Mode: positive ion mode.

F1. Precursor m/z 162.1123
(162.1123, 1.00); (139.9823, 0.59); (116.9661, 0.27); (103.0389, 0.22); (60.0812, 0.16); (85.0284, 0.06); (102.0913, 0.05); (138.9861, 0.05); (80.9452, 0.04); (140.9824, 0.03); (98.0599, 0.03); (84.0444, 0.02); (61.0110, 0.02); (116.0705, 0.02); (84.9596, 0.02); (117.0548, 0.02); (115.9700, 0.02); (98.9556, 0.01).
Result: The ion is C7H16NO3+. Elutes at 1.2 min.

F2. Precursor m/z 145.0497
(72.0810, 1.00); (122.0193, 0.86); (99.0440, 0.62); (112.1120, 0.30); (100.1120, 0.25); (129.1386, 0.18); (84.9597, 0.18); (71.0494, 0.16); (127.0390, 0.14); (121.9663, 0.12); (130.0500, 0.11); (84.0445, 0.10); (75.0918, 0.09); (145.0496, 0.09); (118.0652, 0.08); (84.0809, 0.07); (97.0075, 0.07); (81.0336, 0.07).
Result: The ion is C6H9O4+. Some main peaks are unassigned, so the spectrum may be mixed. Elutes at 1.2 min.

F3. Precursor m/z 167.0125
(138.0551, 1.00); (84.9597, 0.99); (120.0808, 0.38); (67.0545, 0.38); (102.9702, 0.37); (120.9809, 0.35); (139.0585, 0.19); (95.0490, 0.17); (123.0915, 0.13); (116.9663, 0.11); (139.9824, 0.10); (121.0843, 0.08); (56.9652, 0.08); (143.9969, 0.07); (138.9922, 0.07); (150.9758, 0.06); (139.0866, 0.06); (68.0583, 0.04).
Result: Reads as inorganic or metal-containing ion. Elutes at 1.3 min.

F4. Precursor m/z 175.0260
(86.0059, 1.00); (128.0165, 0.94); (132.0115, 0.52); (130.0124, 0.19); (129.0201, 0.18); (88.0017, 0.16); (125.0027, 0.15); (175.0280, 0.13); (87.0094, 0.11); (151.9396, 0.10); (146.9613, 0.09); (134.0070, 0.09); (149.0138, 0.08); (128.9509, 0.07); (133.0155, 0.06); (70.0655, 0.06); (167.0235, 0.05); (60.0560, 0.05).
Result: Ion formula probably C6H8NO3S+. The selected precursor is its M+1 isotope peak. Elutes at 1.3 min.

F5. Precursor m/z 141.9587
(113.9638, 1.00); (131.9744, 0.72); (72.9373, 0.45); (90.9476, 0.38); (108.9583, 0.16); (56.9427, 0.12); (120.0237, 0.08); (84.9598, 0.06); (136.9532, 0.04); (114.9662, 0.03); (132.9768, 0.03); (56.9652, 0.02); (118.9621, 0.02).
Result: Reads as inorganic or metal-containing ion. Elutes at 1.4 min.

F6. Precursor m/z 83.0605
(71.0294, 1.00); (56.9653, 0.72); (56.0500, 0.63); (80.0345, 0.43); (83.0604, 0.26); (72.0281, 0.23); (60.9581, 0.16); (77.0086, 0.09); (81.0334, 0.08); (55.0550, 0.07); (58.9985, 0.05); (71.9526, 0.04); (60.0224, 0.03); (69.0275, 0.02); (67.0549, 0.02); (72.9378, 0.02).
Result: Neutral losses: HCN to 56.0500. Low-mass fragments fit 56.0500 C3H6N+, 55.0550 C4H7+. Elutes at 1.4 min.

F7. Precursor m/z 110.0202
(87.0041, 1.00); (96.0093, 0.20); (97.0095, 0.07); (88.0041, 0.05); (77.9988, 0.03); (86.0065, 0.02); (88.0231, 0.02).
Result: Probably not a sample metabolite as such: magnesium adduct ion, MgC2H4N3O+. A better scan would help confirm this. Elutes at 1.4 min.

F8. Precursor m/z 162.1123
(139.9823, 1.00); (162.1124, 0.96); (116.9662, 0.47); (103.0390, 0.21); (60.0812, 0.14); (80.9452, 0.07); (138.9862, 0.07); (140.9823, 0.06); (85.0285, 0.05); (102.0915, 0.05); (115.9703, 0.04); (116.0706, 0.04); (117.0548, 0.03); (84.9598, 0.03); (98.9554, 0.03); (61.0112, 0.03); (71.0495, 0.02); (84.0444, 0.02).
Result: The ion is C7H16NO3+. Some main peaks are unassigned, so the spectrum may be mixed. Elutes at 1.4 min.

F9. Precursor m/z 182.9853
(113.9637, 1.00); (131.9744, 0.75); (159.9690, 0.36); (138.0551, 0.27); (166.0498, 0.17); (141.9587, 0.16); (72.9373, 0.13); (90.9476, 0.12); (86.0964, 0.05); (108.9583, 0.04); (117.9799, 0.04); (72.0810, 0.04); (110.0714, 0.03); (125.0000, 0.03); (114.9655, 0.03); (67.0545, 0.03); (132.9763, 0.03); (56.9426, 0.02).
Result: Reads as inorganic or metal-containing ion. Elutes at 1.4 min.

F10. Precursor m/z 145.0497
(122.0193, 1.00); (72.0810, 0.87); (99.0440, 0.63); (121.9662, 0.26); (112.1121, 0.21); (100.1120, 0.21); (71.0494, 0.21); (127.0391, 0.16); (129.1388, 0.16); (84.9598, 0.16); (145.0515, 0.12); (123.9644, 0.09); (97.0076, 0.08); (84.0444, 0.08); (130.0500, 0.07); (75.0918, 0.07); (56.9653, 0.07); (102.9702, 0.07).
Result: The ion is C6H9O4+. Some main peaks are unassigned, so the spectrum may be mixed. Elutes at 1.4 min.

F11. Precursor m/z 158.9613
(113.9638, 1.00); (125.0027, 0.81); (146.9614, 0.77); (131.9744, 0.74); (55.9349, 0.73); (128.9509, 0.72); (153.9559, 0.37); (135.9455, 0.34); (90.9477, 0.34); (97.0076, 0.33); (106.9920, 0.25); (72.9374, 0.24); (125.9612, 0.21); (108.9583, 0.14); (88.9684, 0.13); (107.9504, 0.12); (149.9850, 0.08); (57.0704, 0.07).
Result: Reads as inorganic or metal-containing ion. Elutes at 1.4 min.

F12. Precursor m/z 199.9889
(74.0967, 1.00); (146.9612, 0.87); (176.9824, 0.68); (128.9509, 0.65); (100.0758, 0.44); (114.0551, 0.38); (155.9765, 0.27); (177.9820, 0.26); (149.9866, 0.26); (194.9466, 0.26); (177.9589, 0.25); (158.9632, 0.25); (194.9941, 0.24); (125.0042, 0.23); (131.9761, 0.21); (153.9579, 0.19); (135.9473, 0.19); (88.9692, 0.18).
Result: Reads as inorganic or metal-containing ion. Elutes at 1.4 min.

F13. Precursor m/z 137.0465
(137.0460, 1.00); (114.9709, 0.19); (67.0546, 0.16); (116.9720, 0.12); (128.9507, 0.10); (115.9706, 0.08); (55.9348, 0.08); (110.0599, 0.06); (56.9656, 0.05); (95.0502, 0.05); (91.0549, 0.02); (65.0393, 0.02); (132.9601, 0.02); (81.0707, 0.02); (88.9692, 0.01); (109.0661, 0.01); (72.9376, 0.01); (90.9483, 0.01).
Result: Ion formula probably C5H5N4O+. Elutes at 1.5 min.

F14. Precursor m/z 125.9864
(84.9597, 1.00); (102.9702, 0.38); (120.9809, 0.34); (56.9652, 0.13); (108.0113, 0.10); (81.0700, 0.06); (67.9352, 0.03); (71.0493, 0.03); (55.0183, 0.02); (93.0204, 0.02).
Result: Probably not a sample metabolite as such: calcium adduct ion, CaC3H4NO2+. Elutes at 1.5 min.

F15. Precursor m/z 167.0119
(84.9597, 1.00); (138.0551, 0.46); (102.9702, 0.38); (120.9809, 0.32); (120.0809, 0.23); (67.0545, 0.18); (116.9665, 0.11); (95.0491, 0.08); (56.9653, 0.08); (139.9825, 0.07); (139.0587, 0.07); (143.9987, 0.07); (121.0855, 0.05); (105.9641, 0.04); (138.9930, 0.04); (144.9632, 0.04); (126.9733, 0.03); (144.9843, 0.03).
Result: Reads as inorganic or metal-containing ion. Elutes at 1.5 min.

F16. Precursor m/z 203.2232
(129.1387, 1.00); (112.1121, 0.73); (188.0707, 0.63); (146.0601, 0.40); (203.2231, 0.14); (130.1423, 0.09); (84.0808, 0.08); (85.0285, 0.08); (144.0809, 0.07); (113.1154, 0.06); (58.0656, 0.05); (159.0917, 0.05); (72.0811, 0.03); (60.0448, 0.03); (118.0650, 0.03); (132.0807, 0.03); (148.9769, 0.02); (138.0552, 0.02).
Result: C10H26N4, seen as [M+H]+; assigned to Spermine, NCCCNCCCCNCCCN. Some main peaks are unassigned, so the spectrum may be mixed. Elutes at 1.5 min.

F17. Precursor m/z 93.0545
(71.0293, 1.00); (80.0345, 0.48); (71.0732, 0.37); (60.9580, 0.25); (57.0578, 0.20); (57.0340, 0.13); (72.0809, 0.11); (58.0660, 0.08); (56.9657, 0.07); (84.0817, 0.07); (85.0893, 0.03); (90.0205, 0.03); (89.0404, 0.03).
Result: The ion is C3H9O3+. Some main peaks are unassigned, so the spectrum may be mixed. Elutes at 1.5 min.

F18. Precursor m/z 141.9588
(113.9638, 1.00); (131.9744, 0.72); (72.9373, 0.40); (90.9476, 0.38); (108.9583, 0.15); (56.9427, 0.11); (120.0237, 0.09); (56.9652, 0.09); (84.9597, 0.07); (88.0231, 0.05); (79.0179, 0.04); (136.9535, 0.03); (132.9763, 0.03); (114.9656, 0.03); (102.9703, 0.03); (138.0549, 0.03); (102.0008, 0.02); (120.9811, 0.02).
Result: Reads as inorganic or metal-containing ion. Elutes at 1.5 min.

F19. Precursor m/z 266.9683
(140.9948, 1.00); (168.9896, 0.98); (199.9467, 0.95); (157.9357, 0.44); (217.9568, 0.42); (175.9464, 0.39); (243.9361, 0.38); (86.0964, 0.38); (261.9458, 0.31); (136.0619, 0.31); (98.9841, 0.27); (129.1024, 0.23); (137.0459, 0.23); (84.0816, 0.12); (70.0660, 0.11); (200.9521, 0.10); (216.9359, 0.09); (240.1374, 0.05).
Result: Unassigned. Elutes at 1.6 min.

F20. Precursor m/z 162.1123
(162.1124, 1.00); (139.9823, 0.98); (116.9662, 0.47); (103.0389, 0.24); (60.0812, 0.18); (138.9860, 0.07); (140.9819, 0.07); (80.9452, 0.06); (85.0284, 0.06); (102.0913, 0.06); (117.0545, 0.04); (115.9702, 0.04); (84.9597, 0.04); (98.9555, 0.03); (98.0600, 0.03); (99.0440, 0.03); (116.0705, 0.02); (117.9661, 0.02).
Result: The ion is C7H16NO3+. Some main peaks are unassigned, so the spectrum may be mixed. Elutes at 1.6 min.

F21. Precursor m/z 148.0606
(84.0444, 1.00) [C4H6NO+ loss of CH2O2 + H2O]; (130.0500, 0.33) [C5H8NO3+ loss of H2O]; (102.0549, 0.30) [C4H8NO2+ loss of CH2O2]; (122.0191, 0.13); (121.9662, 0.11); (105.9630, 0.11); (123.9645, 0.11); (84.0807, 0.10); (148.0608, 0.09) [C5H10NO4+ (precursor)]; (116.9660, 0.07); (67.9357, 0.07); (88.0758, 0.06); (124.0162, 0.06); (88.0401, 0.05) [C3H6NO2+ loss of C2H4O2]; (125.9624, 0.05); (56.0502, 0.05) [C3H6N+ loss of C2H4O4]; (99.0041, 0.05); (140.9530, 0.05).
Result: Likely glutamic acid, NC(CCC(=O)O)C(=O)O (C5H9NO4, [M+H]+). Likely class: Carboxylic acids and derivatives. Elutes at 1.6 min.
Structure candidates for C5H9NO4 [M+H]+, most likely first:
glutamic acid, NC(CCC(=O)O)C(=O)O 88%
none of these 12%

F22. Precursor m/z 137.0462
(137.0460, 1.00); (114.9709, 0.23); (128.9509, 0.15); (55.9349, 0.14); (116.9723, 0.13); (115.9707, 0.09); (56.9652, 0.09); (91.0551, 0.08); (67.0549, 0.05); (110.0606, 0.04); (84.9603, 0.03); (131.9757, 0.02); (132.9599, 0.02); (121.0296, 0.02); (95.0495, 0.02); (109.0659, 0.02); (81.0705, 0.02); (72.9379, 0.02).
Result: Ion formula probably C5H5N4O+. Elutes at 1.7 min.

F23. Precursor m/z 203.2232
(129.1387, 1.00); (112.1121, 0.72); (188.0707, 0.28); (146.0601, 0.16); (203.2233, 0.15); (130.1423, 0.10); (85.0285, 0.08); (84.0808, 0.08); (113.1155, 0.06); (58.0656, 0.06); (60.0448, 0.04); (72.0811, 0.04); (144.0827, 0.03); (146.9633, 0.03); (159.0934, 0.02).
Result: C10H26N4, seen as [M+H]+; assigned to Spermine, NCCCNCCCCNCCCN. Some main peaks are unassigned, so the spectrum may be mixed. Elutes at 1.7 min.

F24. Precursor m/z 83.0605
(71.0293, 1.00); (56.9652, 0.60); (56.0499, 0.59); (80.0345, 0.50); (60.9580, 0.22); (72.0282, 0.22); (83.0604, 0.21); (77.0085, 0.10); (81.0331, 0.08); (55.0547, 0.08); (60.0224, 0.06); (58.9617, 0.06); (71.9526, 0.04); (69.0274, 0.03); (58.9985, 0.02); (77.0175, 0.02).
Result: Neutral losses: HCN to 56.0499. Low-mass fragments fit 56.0499 C3H6N+, 55.0547 C4H7+. Elutes at 1.7 min.

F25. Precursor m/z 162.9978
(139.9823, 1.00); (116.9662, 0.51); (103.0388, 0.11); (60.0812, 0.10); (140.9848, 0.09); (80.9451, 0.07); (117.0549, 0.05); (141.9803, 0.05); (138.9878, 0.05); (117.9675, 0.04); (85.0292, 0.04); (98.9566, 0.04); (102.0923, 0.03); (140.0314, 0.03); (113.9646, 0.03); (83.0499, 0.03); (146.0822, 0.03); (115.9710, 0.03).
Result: Reads as inorganic or metal-containing ion. Elutes at 1.7 min.

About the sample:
Sample origin: Mus musculus
Instrument: Q-Exactive
Preparation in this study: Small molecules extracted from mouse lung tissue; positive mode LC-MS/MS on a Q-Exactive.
Medium: high-fat diet
Material: lung tissue
Time: 4 weeks
Setting: On counter
Treatment: air control
Latitude and longitude as deposited: 32.84 N, 117.26 W
Genotype: LDLR knockout
Method: positive mode LC-MS/MS, Q-Exactive
Data set: Mouse Lung Tissue Extract
Keywords: Mouse, Lung
